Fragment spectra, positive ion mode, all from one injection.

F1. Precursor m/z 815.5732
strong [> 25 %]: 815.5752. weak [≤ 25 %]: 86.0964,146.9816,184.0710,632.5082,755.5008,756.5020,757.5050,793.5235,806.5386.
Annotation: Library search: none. Formula: undetermined. Losses from the precursor: C3H9N to 756.5020. Low-mass fragments fit 86.0964 C5H12N+. RT = 848 s

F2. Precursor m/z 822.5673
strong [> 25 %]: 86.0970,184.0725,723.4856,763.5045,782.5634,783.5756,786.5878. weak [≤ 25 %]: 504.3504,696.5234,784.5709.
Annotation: A weak lead: PC 38:6;O, C46H80NO9P, [M+H]+. RT = 862 s.
Fragment ions: m/z 723.4856 C40H70NO8P+• | m/z 184.0725 C5H15NO4P+ | m/z 86.0970 C5H12N+

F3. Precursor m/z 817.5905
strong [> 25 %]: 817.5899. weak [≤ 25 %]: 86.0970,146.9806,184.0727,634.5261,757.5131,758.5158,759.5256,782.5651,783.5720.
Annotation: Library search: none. Formula: undetermined. Losses from the precursor: C3H9N to 758.5158. Low-mass fragments fit 86.0970 C5H12N+. RT = 860 s

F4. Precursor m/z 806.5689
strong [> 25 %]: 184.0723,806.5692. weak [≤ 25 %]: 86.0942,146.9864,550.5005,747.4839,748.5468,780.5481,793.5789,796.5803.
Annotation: Probably PC 38:6, C46H80NO8P, as [M+H]+. RT = 892 s.
Fragment ions: m/z 806.5692 precursor | m/z 780.5481 C44H79NO8P+ loss of C2H2 | m/z 550.5005 C38H64NO+ | m/z 184.0723 C5H15NO4P+

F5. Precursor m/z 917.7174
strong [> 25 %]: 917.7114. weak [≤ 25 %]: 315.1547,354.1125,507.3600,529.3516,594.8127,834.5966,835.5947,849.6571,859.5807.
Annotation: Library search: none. Formula: undetermined. Losses from the precursor: C5H8 to 849.6571. RT = 891 s

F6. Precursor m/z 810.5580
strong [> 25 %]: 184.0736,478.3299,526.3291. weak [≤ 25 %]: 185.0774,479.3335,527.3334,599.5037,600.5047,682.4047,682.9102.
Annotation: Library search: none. Formula: undetermined. RT = 824 s

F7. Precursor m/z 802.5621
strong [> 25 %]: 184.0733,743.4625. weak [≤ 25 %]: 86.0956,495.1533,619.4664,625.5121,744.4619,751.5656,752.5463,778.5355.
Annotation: Best ion formula, uncertain: C43H81NO10P+. RT = 816 s.
Fragment ions: m/z 752.5463 C39H79NO10P+ loss of C4H2 | m/z 619.4664 C34H68O7P+ | m/z 184.0733 C5H15NO4P+ | m/z 86.0956 C5H12N+

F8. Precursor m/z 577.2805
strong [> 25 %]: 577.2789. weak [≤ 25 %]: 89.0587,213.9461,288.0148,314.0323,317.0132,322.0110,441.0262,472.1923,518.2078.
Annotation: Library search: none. Formula: undetermined. Losses from the precursor: C3H9N to 518.2078. Low-mass fragments fit 89.0587 C4H9O2+. Commonly read as 89.0587 (polyethylene glycol unit), though other structures fit. RT = 887 s

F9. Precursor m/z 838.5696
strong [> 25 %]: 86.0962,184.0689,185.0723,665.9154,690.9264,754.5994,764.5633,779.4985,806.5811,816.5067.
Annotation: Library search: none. Formula: undetermined. Losses from the precursor: C3H9N to 779.4985, C2H2O3 to 764.5633. Low-mass fragments fit 86.0962 C5H12N+. Commonly read as 86.0962 (leucine or isoleucine immonium), though other structures fit. RT = 849 s

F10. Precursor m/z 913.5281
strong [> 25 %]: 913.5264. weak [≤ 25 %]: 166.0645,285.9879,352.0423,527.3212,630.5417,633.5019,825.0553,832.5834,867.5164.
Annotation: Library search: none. Formula: undetermined. Losses from the precursor: CH2O2 to 867.5164. RT = 870 s

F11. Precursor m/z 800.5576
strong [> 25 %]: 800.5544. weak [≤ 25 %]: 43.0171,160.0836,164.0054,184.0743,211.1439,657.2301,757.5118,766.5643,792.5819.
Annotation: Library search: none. Formula: undetermined. Losses from the precursor: H2S to 766.5643. Low-mass fragments fit 43.0171 C2H3O+. RT = 880 s

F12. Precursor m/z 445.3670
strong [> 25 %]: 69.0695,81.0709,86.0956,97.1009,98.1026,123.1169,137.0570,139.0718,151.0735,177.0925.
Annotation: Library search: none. Formula: undetermined. Low-mass fragments fit 123.1169 C9H15+, 97.1009 C7H13+, 86.0956 C5H12N+, 81.0709 C6H9+, 69.0695 C5H9+. Commonly read as 86.0956 (leucine or isoleucine immonium), though other structures fit. RT = 818 s

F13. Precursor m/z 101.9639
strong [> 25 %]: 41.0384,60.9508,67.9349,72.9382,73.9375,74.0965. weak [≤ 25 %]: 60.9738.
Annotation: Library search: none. Formula: undetermined. RT = 874 s

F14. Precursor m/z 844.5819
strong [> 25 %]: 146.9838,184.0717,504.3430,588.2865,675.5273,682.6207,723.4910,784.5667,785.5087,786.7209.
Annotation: Best ion formula, uncertain: C47H84NNaO8P+. RT = 857 s.
Fragment ions: m/z 785.5087 C44H75NaO8P+ loss of C3H9N | m/z 146.9838 C4H4O4P+

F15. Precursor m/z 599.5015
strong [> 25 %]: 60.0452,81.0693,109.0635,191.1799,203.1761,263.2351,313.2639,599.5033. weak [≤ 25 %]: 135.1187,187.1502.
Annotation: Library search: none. Formula: undetermined. Low-mass fragments fit 81.0693 C6H9+, 60.0452 C2H6NO+. RT = 811 s

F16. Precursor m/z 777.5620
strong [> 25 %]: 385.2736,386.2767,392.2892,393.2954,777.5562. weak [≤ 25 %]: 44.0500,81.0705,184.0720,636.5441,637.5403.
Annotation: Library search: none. Formula: undetermined. Losses from the precursor: C2H8NO4P to 636.5441. Low-mass fragments fit 81.0705 C6H9+, 44.0500 C2H6N+. RT = 865 s

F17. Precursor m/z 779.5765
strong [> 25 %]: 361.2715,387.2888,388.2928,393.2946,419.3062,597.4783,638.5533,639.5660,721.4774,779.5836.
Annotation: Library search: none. Formula: undetermined. Losses from the precursor: C2H8NO4P to 638.5533. RT = 881 s

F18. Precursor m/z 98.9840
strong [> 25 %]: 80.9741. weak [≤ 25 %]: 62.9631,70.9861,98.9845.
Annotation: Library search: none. Formula: undetermined. Losses from the precursor: H2O to 80.9741, 2 H2O to 62.9631. RT = 810 s

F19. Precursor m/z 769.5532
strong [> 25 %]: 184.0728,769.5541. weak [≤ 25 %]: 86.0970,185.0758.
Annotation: Best ion formula, uncertain: C42H78N2O8P+. RT = 806 s.
Fragment ions: m/z 769.5541 precursor | m/z 184.0728 C5H15NO4P+ | m/z 86.0970 C5H12N+

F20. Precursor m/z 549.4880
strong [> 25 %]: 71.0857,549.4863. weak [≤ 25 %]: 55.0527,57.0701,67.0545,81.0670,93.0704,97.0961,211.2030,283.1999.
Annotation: Best ion formula, uncertain: C35H65O4+. RT = 878 s.
Fragment ions: m/z 549.4863 precursor | m/z 93.0704 C7H9+ | m/z 71.0857 C5H11+ | m/z 67.0545 C5H7+ | m/z 57.0701 C4H9+

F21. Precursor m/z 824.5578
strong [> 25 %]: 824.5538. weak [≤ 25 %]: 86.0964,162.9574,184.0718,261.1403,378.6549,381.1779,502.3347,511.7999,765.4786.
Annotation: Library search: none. Formula: undetermined. Losses from the precursor: C3H9N to 765.4786. Low-mass fragments fit 86.0964 C5H12N+. RT = 877 s

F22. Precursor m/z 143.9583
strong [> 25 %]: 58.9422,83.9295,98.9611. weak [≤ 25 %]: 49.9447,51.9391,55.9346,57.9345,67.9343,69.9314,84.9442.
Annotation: Likely inorganic or metal-containing ion. RT = 895 s

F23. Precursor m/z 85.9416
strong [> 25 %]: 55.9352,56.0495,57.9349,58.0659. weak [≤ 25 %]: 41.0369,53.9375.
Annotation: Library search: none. Formula: undetermined. RT = 883 s

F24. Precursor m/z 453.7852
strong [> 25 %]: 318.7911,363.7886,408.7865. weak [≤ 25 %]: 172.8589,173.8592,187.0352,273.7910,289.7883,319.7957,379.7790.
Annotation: Likely inorganic or metal-containing ion. RT = 899 s

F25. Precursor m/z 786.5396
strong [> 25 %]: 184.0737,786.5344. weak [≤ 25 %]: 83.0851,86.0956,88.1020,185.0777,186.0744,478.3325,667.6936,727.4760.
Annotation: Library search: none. Formula: undetermined. Low-mass fragments fit 86.0956 C5H12N+, 83.0851 C6H11+. RT = 820 s

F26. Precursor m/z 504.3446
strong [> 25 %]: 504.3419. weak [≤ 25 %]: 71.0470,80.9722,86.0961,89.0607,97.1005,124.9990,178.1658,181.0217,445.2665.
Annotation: A weak lead: LPC O-18:3, C26H50NO6P, [M+H]+. RT = 838 s.
Fragment ions: m/z 504.3419 precursor | m/z 124.9990 C2H6O4P+ | m/z 97.1005 C7H13+ | m/z 86.0961 C5H12N+

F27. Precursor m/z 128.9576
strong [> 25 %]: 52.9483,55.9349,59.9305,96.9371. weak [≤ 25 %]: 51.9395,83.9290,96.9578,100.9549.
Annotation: Likely inorganic or metal-containing ion. RT = 809 s

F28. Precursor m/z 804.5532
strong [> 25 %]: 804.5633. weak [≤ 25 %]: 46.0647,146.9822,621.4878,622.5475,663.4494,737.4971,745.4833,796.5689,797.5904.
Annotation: Best ion formula, uncertain: C44H80NNaO8P+. RT = 890 s

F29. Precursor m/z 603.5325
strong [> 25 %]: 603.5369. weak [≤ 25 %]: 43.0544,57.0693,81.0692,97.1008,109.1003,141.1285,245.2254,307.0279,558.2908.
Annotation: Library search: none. Candidate ion formulas, none certain: C39H71O4+ (51% of fragment height); C34H71N2O6+ (62% of fragment height). Low-mass fragments fit 97.1008 C7H13+, 57.0693 C4H9+, 43.0544 C3H7+. RT = 854 s

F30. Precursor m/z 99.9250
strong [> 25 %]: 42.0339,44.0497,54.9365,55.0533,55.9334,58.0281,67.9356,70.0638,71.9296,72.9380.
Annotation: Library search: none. Formula: undetermined. Losses from the precursor: CO to 71.9296. RT = 901 s

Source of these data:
Species: Homo sapiens
Mass spectrometer: 6545 Q-TOF LC/MS
Study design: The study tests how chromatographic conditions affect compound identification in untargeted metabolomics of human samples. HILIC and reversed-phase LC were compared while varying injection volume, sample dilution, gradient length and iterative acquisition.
Dose: 5 uL injection
Method: reversed-phase LC
Title: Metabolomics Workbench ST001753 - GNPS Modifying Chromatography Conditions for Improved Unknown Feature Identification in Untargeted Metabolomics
Tags: GNPS
